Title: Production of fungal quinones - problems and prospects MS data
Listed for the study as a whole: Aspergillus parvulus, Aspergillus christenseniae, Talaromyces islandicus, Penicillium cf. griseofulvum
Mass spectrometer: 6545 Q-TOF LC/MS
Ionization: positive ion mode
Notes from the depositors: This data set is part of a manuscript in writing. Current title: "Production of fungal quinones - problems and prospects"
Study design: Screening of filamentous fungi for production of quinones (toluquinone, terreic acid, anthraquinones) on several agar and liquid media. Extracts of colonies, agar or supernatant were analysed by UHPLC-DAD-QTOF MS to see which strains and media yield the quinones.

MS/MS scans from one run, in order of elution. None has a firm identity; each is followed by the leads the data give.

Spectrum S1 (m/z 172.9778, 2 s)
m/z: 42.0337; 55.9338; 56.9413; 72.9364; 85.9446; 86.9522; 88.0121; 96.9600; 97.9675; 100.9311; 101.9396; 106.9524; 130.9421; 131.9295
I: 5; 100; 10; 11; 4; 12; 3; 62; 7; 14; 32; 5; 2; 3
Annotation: Reads as inorganic or metal-containing ion. Estimated probability 0.80.

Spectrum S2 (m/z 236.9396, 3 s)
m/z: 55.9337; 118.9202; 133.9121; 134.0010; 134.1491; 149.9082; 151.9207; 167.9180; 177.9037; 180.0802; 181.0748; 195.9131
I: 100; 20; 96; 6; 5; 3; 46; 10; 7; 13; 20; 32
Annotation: Reads as inorganic or metal-containing ion. Estimated probability 0.80.

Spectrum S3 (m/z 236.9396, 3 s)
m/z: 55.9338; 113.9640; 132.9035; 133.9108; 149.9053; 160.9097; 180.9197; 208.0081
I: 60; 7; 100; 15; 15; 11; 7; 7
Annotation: Reads as inorganic or metal-containing ion. Estimated probability 0.80.

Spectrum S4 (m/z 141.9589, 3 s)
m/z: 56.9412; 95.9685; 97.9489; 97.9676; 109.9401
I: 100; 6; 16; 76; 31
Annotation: Reads as inorganic or metal-containing ion. Estimated probability 0.65.

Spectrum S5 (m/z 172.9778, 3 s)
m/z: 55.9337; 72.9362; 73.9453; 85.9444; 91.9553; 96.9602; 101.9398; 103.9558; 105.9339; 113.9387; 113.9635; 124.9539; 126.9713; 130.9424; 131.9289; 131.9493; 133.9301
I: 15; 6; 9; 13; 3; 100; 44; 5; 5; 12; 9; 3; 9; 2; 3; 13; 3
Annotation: Reads as inorganic or metal-containing ion. Estimated probability 0.80.

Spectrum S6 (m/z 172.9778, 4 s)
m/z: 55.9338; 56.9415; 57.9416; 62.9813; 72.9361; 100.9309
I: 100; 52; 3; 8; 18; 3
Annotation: Reads as inorganic or metal-containing ion. Estimated probability 0.80.

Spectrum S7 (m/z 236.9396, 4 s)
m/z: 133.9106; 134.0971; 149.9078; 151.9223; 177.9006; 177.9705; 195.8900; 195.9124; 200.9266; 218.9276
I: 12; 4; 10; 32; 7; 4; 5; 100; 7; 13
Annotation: Reads as inorganic or metal-containing ion. Estimated probability 0.80.

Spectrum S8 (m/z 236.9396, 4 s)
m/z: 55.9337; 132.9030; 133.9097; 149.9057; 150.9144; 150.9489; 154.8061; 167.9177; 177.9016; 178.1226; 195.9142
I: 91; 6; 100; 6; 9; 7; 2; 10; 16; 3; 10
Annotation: Reads as inorganic or metal-containing ion. Estimated probability 0.80.

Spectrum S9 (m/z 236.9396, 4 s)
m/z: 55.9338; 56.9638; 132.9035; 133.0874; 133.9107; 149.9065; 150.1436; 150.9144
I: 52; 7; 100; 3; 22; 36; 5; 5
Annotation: Reads as inorganic or metal-containing ion. Estimated probability 0.80.

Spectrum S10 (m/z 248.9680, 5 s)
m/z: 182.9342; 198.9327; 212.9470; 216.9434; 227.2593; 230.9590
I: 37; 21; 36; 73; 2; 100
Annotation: Reads as inorganic or metal-containing ion. Estimated probability 0.80.

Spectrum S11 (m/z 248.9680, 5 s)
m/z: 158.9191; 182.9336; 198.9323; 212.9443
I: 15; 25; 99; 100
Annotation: Reads as inorganic or metal-containing ion. This scan alone may not settle the call. Estimated probability 0.78.

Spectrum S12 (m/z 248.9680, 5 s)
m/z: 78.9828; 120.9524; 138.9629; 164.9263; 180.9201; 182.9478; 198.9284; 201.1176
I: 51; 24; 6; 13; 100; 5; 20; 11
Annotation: Reads as inorganic or metal-containing ion. Estimated probability 0.80.

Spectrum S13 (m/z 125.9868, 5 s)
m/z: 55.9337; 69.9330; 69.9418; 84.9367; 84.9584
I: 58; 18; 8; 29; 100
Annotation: Reads as inorganic or metal-containing ion. Estimated probability 0.65.

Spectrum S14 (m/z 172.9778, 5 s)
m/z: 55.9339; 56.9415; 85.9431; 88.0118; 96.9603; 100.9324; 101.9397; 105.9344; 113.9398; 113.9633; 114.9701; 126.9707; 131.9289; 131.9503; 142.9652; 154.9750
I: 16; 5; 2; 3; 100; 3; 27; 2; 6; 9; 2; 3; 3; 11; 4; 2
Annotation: Reads as inorganic or metal-containing ion. Estimated probability 0.80.

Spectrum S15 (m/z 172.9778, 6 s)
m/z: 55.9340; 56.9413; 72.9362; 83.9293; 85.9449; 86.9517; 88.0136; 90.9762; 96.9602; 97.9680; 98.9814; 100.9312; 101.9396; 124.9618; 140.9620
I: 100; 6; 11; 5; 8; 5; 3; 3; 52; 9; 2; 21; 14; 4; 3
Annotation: Reads as inorganic or metal-containing ion. Estimated probability 0.80.

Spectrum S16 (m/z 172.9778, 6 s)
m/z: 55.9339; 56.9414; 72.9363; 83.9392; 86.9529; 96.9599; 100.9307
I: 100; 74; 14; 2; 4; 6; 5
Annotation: Reads as inorganic or metal-containing ion. Estimated probability 0.80.

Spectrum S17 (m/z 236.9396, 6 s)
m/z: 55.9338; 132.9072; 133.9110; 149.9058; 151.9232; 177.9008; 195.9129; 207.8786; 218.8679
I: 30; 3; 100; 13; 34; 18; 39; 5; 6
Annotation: Reads as inorganic or metal-containing ion. Estimated probability 0.80.

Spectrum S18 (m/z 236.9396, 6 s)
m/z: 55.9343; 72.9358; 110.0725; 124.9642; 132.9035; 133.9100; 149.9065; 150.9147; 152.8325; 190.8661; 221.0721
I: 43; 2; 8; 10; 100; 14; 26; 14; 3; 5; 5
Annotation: Reads as inorganic or metal-containing ion. Estimated probability 0.80.

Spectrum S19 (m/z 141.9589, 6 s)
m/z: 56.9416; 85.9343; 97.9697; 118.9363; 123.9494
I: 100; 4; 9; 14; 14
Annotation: Reads as inorganic or metal-containing ion. Estimated probability 0.65.

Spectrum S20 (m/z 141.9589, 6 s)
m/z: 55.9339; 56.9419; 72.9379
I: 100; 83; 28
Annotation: Reads as inorganic or metal-containing ion. Estimated probability 0.80.

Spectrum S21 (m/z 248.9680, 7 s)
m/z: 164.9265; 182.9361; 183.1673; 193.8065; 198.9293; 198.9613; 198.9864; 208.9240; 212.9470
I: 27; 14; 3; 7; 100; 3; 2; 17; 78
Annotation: Reads as inorganic or metal-containing ion. Estimated probability 0.80.

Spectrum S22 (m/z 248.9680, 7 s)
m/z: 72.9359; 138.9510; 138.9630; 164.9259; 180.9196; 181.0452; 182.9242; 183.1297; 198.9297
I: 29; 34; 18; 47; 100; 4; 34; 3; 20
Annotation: Reads as inorganic or metal-containing ion. Estimated probability 0.65.
